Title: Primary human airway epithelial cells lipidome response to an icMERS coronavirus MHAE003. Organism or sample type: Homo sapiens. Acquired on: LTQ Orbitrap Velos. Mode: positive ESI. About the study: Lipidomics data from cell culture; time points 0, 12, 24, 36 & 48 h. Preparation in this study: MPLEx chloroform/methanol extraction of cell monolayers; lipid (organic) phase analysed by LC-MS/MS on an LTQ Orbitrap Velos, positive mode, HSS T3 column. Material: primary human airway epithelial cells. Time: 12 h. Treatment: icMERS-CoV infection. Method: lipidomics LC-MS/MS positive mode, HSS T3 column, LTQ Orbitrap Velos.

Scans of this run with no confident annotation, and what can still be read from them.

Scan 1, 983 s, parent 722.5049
strong (>30%): 133.0860 [C6H13O3+] 291.2321 [C19H31O2+] 247.2056 [C17H27O+]
medium (5-30%): 177.1121 [C8H17O4+] 165.0910 [C10H13O2+] 121.0648 [C8H9O+] 147.0805 [C10H11O+] 131.0704 [C6H11O3+] 149.0961 [C10H13O+] 209.1172 [C12H17O3+]
Result: [M+NH4]+ of C37H68O12; a weak lead is CCCCCCCCCc1ccc(OCCOCCOCCOCCOCCOCCOCCOCCOCCOCCOCCO)cc1 or something close to it. Likely class: Phenol ethers.
Candidates for C37H68O12 [M+NH4]+, with the chance of each: CCCCCCCCCc1ccc(OCCOCCOCCOCCOCCOCCOCCOCCOCCOCCOCCO)cc1 0.39; CCCCCCC(C)(C)c1ccc(OCCOCCOCCOCCOCCOCCOCCOCCOCCOCCOCCO)cc1 0.05; CCC(C)CCC(CC)c1ccc(OCCOCCOCCOCCOCCOCCOCCOCCOCCOCCOCCO)cc1 0.05; CCCCCC(C)(CC)c1ccc(OCCOCCOCCOCCOCCOCCOCCOCCOCCOCCOCCO)cc1 0.04; not listed 0.47

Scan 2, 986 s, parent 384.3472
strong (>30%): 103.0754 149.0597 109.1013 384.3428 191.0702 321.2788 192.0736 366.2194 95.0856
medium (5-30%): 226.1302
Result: Best ion formula, uncertain: C23H46NO3+. A better scan would help confirm this.

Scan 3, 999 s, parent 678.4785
strong (>30%): 133.0860 [C6H13O3+] 291.2320 [C19H31O2+] 247.2056 [C17H27O+]
medium (5-30%): 177.1121 [C8H17O4+] 165.0910 [C10H13O2+] 121.0649 [C8H9O+] 147.0805 [C10H11O+] 661.2265 209.1169 [C12H17O3+] 131.0703 [C6H11O3+]
Result: [M+NH4]+ of C35H64O11; a weak lead is CCCCCCCCCc1ccc(OCCOCCOCCOCCOCCOCCOCCOCCOCCOCCO)cc1 or something close to it. Likely class: Phenol ethers.
Candidates for C35H64O11 [M+NH4]+, with the chance of each: CCCCCCCCCc1ccc(OCCOCCOCCOCCOCCOCCOCCOCCOCCOCCO)cc1 0.34; CC(C)CC(C)CC(C)c1ccc(OCCOCCOCCOCCOCCOCCOCCOCCOCCOCCO)cc1 0.06; CCC(C)CCC(CC)c1ccc(OCCOCCOCCOCCOCCOCCOCCOCCOCCOCCO)cc1 0.06; CCCCCCC(C)(C)c1ccc(OCCOCCOCCOCCOCCOCCOCCOCCOCCOCCO)cc1 0.04; CC(C)CCCCCCc1ccc(OCCOCCOCCOCCOCCOCCOCCOCCOCCOCCO)cc1 0.03; not listed 0.47

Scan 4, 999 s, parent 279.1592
strong (>30%): 149.0234 [C8H5O3+]
medium (5-30%): 261.2216 109.1016 [C8H13+] 123.1167 [C9H15+] 95.0857 [C7H11+]
weak (<5%): 135.1171 [C10H15+] 223.1573 209.1531 [C13H21O2+] 237.2042 195.1380 [C12H19O2+]
Result: Ion C16H23O4+, likely [M+H]+ of C16H22O4; structure open. Likely class: Benzene and substituted derivatives. A better scan would help confirm this.
Candidates for C16H22O4 [M+H]+, with the chance of each: Octyl hydrogen phthalate, CCCCCCCCOC(=O)c1ccccc1C(=O)O 0.15; Dibutyl phthalate, CCCCOC(=O)c1ccccc1C(=O)OCCCC 0.11; Diisobutyl phthalate, CC(C)COC(=O)c1ccccc1C(=O)OCC(C)C 0.08; MEHP, CCCCC(CC)COC(=O)c1ccccc1C(=O)O 0.07; not listed 0.59

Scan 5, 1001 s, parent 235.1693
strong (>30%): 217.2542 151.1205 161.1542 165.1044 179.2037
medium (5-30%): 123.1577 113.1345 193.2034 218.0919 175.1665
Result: The ion is C15H23O2+. A better scan would help confirm this. Much of the strong signal is not assigned to this ion.

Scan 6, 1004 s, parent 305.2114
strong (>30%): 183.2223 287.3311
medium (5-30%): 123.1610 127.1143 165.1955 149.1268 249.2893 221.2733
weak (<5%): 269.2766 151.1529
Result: The ion is C19H29O3+. A better scan would help confirm this. Much of the strong signal is not assigned to this ion.

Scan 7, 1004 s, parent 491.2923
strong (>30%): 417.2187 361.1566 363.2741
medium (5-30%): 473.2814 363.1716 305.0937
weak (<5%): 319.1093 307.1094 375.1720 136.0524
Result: Mass differences fit H2O to 473.2814. Tentative formulas, best first: C27H43N2O4S+ (90% of fragment height). Top candidate: [M+H]+ of C27H42N2O4S. If C27H43N2O4S+: assigned ions: 473.2814 C27H41N2O3S+, 417.2187 C23H33N2O3S+, 363.2741 C23H39OS+, 363.1716 C19H27N2O3S+, 361.1566 C19H25N2O3S+, 305.0937 C15H17N2O3S+.

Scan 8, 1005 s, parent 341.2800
strong (>30%): 138.1278 [C9H16N+] 183.1492 [C10H19N2O+] 112.0759 [C6H10NO+] 123.1170 [C9H15+]
medium (5-30%): 126.0915 [C7H12NO+] 99.0919 [C5H11N2+] 121.1013 [C9H13+] 169.1337 [C9H17N2O+] 285.1545 241.1352
Result: Best ion formula, uncertain: C19H37N2O3+.

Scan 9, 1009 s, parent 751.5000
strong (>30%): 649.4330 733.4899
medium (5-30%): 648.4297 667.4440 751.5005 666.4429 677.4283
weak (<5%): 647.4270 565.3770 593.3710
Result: Mass differences fit H2O to 733.4899. Tentative formulas, best first: C41H72N2O8P+ (100% of fragment height); C43H67N4O7+ (100% of fragment height).

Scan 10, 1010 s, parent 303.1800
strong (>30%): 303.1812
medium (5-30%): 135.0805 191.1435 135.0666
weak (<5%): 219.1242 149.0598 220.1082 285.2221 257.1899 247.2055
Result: Unknown.

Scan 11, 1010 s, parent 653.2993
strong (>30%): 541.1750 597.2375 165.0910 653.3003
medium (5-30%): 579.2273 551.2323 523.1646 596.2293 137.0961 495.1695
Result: Mass differences fit C4H8 to 597.2375. Tentative formulas, best first: C29H49O16+ (95% of fragment height). Top candidate: [M+H]+ of C29H48O16. If C29H49O16+: main product ions: 597.2375 C25H41O16+, 579.2273 C25H39O15+, 551.2323 C24H39O14+, 541.1750 C21H33O16+, 523.1646 C21H31O15+, 495.1695 C20H31O14+, 165.0910 C10H13O2+, 137.0961 C9H13O+.

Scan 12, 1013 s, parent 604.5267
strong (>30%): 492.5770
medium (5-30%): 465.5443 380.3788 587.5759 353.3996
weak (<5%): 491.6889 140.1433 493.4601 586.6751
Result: Reads as inorganic or metal-containing ion. A better scan would help confirm this.

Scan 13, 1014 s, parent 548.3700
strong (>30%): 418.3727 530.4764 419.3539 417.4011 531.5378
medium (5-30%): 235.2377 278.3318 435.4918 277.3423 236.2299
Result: Best ion formula, uncertain: C28H55NO7P+. A better scan would help confirm this. Much of the strong signal is not assigned to this ion.

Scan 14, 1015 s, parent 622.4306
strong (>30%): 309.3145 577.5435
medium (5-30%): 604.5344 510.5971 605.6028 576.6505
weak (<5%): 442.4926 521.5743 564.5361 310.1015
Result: The ion is C35H60NO8+. A better scan would help confirm this. Much of the strong signal is not assigned to this ion.

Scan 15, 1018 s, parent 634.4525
strong (>30%): 133.0860 [C6H13O3+] 291.2319 [C19H31O2+] 247.2056 [C17H27O+]
medium (5-30%): 165.0910 [C10H13O2+] 177.1120 [C8H17O4+] 121.0648 [C8H9O+] 147.0804 [C10H11O+] 209.1170 [C12H17O3+] 131.0703 [C6H11O3+] 273.2212 [C19H29O+]
Result: [M+NH4]+ of C33H60O10; best candidate, uncertain: Nonoxynol-9, CCCCCCCCCc1ccc(OCCOCCOCCOCCOCCOCCOCCOCCOCCO)cc1. Likely class: Phenol ethers.
Candidates for C33H60O10 [M+NH4]+, with the chance of each: Nonoxynol-9, CCCCCCCCCc1ccc(OCCOCCOCCOCCOCCOCCOCCOCCOCCO)cc1 0.66; CCC(C)CC(C)(CC)c1ccc(OCCOCCOCCOCCOCCOCCOCCOCCOCCO)cc1 0.06; CCC(C)CCC(CC)c1ccc(OCCOCCOCCOCCOCCOCCOCCOCCOCCO)cc1 0.05; CCCCCCC(C)(C)c1ccc(OCCOCCOCCOCCOCCOCCOCCOCCOCCO)cc1 0.04; not listed 0.19

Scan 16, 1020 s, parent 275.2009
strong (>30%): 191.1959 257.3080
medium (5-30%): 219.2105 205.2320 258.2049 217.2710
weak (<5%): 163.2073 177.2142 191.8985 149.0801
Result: Best ion formula, uncertain: C18H27O2+. A better scan would help confirm this. Much of the strong signal is not assigned to this ion.

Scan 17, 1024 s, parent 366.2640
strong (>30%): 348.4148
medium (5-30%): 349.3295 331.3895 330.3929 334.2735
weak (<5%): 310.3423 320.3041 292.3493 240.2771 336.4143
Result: Best ion formula, uncertain: C21H36NO4+. A better scan would help confirm this. Much of the strong signal is not assigned to this ion.

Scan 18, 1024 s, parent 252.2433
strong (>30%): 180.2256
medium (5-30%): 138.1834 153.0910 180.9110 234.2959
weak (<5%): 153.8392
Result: The ion is C15H30N3+. A better scan would help confirm this. Much of the strong signal is not assigned to this ion.

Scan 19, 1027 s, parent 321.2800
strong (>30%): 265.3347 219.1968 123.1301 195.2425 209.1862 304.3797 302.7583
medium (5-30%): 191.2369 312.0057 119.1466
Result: Best ion formula, uncertain: C21H37O2+. A better scan would help confirm this. Much of the strong signal is not assigned to this ion.

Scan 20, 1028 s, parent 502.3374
strong (>30%): 103.0391 [C4H7O3+]
medium (5-30%): 165.0910 [C10H13O2+] 121.0649 [C8H9O+] 277.2165 [C18H29O2+] 233.1900 [C16H25O+] 209.1172 [C12H17O3+] 133.0860 [C6H13O3+] 373.1859 [C18H29O8+] 147.0653 [C6H11O4+]
weak (<5%): 147.0805 [C10H11O+]
Result: [M+NH4]+ of C26H44O8; best candidate, uncertain: CC(C)(C)CC(C)(C)c1ccc(OCCOCCOCCOCCOCCOCC(=O)O)cc1. Likely class: Benzene and substituted derivatives.
Candidates for C26H44O8 [M+NH4]+, with the chance of each: CC(C)(C)CC(C)(C)c1ccc(OCCOCCOCCOCCOCCOCC(=O)O)cc1 0.68; CCCCCC(C)(C)c1ccc(OCCOCCOCCOCCOCCOCC(=O)O)cc1 0.05; CCCCCCCCc1ccc(OCCOCCOCCOCCOCCOCC(=O)O)cc1 0.04; not listed 0.23

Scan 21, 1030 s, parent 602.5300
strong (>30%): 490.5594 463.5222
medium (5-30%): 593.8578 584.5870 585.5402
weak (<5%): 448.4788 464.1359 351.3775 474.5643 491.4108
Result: Reads as inorganic or metal-containing ion.

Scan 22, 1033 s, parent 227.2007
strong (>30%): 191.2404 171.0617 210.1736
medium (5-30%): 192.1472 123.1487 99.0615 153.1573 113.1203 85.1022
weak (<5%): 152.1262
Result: The ion is C14H27O2+. A better scan would help confirm this. Much of the strong signal is not assigned to this ion.

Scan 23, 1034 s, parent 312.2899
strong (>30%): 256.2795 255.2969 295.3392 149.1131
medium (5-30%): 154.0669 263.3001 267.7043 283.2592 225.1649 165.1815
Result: Best ion formula, uncertain: C19H38NO2+. Much of the strong signal is not assigned to this ion.

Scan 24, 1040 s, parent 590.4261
strong (>30%): 133.0860 291.2319 [C19H31O2+] 247.2056 [C17H27O+] 165.0910 [C10H13O2+]
medium (5-30%): 121.0648 [C8H9O+] 177.1121 209.1171 [C12H17O3+] 147.0804 [C10H11O+] 103.0391 [C4H7O3+] 435.3447
Result: [M+NH4]+ of C31H56O9; a weak lead is CCCCCCCCCc1ccc(OCCOCCOCCOCCOCCOCCOCCOCCO)cc1 or something close to it.
Candidates for C31H56O9 [M+NH4]+, with the chance of each: CCCCCCCCCc1ccc(OCCOCCOCCOCCOCCOCCOCCOCCO)cc1 0.26; CCCCCCC(C)(C)c1ccc(OCCOCCOCCOCCOCCOCCOCCOCCO)cc1 0.11; not listed 0.63

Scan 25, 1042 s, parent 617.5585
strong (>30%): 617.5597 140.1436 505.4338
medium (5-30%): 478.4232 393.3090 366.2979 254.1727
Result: Reads as inorganic or metal-containing ion. A better scan would help confirm this.

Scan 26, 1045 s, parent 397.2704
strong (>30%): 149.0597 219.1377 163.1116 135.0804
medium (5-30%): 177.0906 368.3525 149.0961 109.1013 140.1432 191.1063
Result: Small ions: 140.1432 C9H18N+, 109.1013 C8H13+.

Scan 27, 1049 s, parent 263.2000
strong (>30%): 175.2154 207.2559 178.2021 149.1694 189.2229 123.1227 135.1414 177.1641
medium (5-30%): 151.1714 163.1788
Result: Best ion formula, uncertain: C17H27O2+. A better scan would help confirm this.

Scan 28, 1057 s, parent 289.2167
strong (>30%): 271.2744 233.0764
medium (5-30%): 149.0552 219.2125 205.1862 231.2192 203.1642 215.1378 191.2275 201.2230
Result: The ion is C19H29O2+. A better scan would help confirm this. Much of the strong signal is not assigned to this ion.

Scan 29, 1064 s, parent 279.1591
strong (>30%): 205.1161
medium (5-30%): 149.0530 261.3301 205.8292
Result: The ion is C16H23O4+. A better scan would help confirm this. Much of the strong signal is not assigned to this ion.

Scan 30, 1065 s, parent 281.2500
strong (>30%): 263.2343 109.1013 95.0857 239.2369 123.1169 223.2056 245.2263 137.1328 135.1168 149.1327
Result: No annotation.
